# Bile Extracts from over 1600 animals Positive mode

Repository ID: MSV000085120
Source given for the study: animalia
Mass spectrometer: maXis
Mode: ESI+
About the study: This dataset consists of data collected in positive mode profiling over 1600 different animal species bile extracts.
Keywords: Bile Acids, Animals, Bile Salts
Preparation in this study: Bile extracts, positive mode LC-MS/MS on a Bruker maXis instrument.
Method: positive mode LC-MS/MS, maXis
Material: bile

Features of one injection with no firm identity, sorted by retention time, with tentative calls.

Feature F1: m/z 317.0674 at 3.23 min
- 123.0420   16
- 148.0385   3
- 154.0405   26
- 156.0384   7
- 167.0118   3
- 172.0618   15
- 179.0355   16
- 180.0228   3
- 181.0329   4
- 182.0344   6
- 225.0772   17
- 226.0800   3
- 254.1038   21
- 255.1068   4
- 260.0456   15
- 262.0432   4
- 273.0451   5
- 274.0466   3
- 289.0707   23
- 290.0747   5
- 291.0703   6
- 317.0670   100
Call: Assigned ions: 289.0707 C15H14ClN2O2+, 260.0456 C14H11ClNO2+, 182.0344 C9H9ClNO+, 179.0355 C9H8ClN2+, 154.0405 C8H9ClN+, 148.0385 C8H6NO2+. Best ion formula, uncertain: C16H14ClN2O3+.
Ranked candidates for C16H13ClN2O3 [M+H]+: CN1C(=O)CN=C(c2cc(O)ccc2O)c2cc(Cl)ccc21 0.14; none of these 0.86

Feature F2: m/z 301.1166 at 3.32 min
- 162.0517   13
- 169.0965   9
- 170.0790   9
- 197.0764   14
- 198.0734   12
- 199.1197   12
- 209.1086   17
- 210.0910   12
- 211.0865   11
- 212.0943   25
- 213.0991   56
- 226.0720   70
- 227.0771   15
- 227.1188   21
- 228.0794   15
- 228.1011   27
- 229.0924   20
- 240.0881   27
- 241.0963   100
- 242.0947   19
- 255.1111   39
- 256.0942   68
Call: Peaks explained: 256.0942 C15H14NO3+, 255.1111 C15H15N2O2+, 241.0963 C14H13N2O2+. Likely formula C16H16N2O4 ([M+H]+, ion C16H17N2O4+).
Ranked candidates for C16H16N2O4 [M+H]+: C=CC1=C(C)C(=CC2=NC(=O)C(CCC(=O)O)=C2C)NC1=O 0.14; CCc1cc(=O)n(C)c2c1C(=O)C1=C(NC(O)C=C1C)C2=O 0.04; none of these 0.82

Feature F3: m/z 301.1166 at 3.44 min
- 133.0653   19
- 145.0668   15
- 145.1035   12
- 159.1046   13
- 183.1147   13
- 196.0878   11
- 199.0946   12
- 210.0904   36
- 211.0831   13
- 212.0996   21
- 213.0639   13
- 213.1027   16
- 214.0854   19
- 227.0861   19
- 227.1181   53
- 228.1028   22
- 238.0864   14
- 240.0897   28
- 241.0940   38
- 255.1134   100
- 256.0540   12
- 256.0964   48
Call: Fragment formulas: 256.0964 C15H14NO3+, 241.0940 C14H13N2O2+, 214.0854 C13H12NO2+, 213.0639 C12H9N2O2+, 210.0904 C14H12NO+, 183.1147 C14H15+. Likely formula C16H16N2O4 ([M+H]+, ion C16H17N2O4+).

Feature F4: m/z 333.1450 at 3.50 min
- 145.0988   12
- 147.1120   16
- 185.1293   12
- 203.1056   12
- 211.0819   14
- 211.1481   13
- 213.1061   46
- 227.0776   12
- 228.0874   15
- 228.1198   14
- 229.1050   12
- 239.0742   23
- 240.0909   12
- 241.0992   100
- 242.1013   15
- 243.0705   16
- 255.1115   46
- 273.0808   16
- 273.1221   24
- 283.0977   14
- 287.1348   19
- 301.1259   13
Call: Best ion formula, uncertain: C17H21N2O5+. This scan alone may not settle the call.

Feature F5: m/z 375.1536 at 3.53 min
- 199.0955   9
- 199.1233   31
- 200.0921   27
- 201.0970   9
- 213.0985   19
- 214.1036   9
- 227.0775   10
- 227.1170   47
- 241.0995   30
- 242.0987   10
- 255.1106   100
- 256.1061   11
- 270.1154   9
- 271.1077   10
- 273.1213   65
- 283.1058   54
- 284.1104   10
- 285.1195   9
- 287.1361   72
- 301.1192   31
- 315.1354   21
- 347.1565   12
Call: Peaks explained: 347.1565 C18H23N2O5+, 287.1361 C16H19N2O3+, 283.1058 C16H15N2O3+, 273.1213 C15H17N2O3+, 255.1106 C15H15N2O2+, 227.1170 C14H15N2O+. Likely formula C19H22N2O6 ([M+H]+, ion C19H23N2O6+).

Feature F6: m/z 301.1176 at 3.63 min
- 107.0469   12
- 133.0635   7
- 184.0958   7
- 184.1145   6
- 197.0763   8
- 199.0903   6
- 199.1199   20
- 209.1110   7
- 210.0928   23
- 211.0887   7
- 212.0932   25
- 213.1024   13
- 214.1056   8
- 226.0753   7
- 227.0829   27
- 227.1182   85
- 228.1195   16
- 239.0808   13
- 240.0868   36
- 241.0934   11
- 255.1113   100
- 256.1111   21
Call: Ion formula C16H17N2O4+; adduct and structure open. This scan alone may not settle the call.

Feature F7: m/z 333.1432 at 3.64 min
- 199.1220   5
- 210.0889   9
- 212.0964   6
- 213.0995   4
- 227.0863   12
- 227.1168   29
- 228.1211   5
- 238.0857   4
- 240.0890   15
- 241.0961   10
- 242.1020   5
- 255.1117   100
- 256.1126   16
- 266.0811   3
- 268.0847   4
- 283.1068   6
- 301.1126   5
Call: Likely formula C17H20N2O5 ([M+H]+, ion C17H21N2O5+).

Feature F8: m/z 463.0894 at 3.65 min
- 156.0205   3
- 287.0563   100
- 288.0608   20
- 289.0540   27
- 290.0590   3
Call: Likely formula C21H19ClN2O8 ([M+H]+, ion C21H20ClN2O8+).
Ranked candidates for C21H19ClN2O8 [M+H]+: Oxazepam glucuronide, O=C1Nc2ccc(Cl)cc2C(c2ccccc2)=NC1OC1OC(C(=O)O)C(O)C(O)C1O 0.26; none of these 0.74
